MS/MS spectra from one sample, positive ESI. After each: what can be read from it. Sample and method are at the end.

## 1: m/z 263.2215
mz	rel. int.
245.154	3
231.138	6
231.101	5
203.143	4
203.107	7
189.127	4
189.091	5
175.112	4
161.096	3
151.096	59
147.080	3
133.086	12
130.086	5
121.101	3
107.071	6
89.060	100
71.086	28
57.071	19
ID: Tentatively 2-[2-(2-octoxyethoxy)ethoxy]ethanol, CCCCCCCCOCCOCCOCCO or a related isomer (C14H30O4, [M+H]+). Likely class: Organooxygen compounds. RT = 9.0 min.
Peak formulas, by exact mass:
151.096 C6H15O4+
107.071 C4H11O3+
71.086 C5H11+
57.071 C4H9+
Structure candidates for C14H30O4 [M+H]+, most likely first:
2-[2-(2-octoxyethoxy)ethoxy]ethanol, CCCCCCCCOCCOCCOCCO, p=37%
not listed, p=63%

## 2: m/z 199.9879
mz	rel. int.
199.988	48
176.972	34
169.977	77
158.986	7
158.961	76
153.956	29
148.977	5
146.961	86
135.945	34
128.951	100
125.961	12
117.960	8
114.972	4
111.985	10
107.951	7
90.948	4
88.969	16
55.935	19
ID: Reads as inorganic or metal-containing ion. RT = 9.0 min

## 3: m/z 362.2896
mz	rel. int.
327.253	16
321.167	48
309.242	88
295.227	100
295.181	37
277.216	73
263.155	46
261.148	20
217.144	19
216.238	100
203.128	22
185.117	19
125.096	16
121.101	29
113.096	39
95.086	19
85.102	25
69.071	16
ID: Ion formula probably C19H40NO5+. RT = 9.0 min.
Peak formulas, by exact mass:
327.253 C19H35O4+ (H2O + NH3 lost)
309.242 C19H33O3+ (2 H2O + NH3 lost)
295.227 C18H31O3+ (CH9NO2 lost)
277.216 C18H29O2+ (CH11NO3 lost)
217.144 C11H21O4+
203.128 C10H19O4+
185.117 C10H17O3+
125.096 C8H13O+
121.101 C9H13+
113.096 C7H13O+
95.086 C7H11+
85.102 C6H13+
69.071 C5H9+

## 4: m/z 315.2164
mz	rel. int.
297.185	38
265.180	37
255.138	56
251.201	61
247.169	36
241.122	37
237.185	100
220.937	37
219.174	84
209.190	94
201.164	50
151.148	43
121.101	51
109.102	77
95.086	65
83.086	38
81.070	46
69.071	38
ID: Ion C17H31O5+, likely [M+H]+ of C17H30O5; structure open. RT = 9.1 min.
Peak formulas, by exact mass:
265.180 C16H25O3+ (CH6O2 lost)
251.201 C16H27O2+ (CH2O2 + H2O lost)
247.169 C16H23O2+ (CH8O3 lost)
237.185 C15H25O2+ (C2H6O3 lost)
219.174 C15H23O+ (C2H8O4 lost)
209.190 C14H25O+
201.164 C15H21+
151.148 C11H19+
121.101 C9H13+
109.102 C8H13+
95.086 C7H11+
83.086 C6H11+
81.070 C6H9+
69.071 C5H9+

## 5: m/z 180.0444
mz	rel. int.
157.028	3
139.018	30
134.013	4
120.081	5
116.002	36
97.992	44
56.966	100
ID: Reads as calcium adduct ion (CaC6H10N3O+). RT = 9.1 min

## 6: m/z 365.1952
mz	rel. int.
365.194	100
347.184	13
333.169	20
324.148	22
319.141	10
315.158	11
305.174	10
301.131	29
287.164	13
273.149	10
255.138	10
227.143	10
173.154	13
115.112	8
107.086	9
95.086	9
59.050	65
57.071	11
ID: Losses from the precursor: CH4O to 333.169, C2H4O2 to 305.174. By mass alone: 173.154 C10H21O2+, 115.112 C7H15O+, 107.086 C8H11+, 95.086 C7H11+. Formula: undetermined. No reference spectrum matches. RT = 9.1 min

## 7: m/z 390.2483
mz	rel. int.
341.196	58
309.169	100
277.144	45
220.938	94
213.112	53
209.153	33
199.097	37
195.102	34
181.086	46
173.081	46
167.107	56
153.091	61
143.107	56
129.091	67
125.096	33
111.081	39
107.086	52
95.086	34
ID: Ion formula probably C19H36NO7+. RT = 9.2 min.
Peak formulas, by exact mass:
341.196 C18H29O6+ (CH7NO lost)
277.144 C16H21O4+
213.112 C11H17O4+
209.153 C13H21O2+
199.097 C10H15O4+
195.102 C11H15O3+
181.086 C10H13O3+
173.081 C8H13O4+
167.107 C10H15O2+
153.091 C9H13O2+
143.107 C8H15O2+
129.091 C7H13O2+
125.096 C8H13O+
111.081 C7H11O+
107.086 C8H11+
95.086 C7H11+
Structure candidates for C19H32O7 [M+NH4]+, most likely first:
CCOC(=O)C=C(C)CC1OCC(CC2OC2C(C)C(C)O)C(O)C1O, p=13%
COC(=O)C=C(C)C(O)C(C)(O)CC(C)CCCCC1OC(=O)C1CO, p=5%
COCC1C(=O)OC1CCCCC(C)CC(C)(O)C(O)C(C)=CC(=O)O, p=3%
not listed, p=79%

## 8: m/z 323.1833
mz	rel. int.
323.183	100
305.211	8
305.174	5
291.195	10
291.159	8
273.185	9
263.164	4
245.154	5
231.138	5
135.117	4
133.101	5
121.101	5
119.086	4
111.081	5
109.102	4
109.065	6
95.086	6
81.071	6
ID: Ion formula probably C16H28NaO5+. Another ion of the same compound would help confirm this. RT = 9.2 min.
Peak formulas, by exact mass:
323.183 precursor
263.164 C16H23O3+ (H5NaO2 lost)
245.154 C16H21O2+ (H7NaO3 lost)
231.138 C15H19O2+ (CH9NaO3 lost)
135.117 C10H15+
133.101 C10H13+
121.101 C9H13+
119.086 C9H11+
111.081 C7H11O+
109.102 C8H13+
109.065 C7H9O+
95.086 C7H11+
81.071 C6H9+

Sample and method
Source given for the study: environmental samples
Sample: extract: PPL solid-phase extraction; material: algae extract 15% in marine DOM; method: laboratory 8
Project: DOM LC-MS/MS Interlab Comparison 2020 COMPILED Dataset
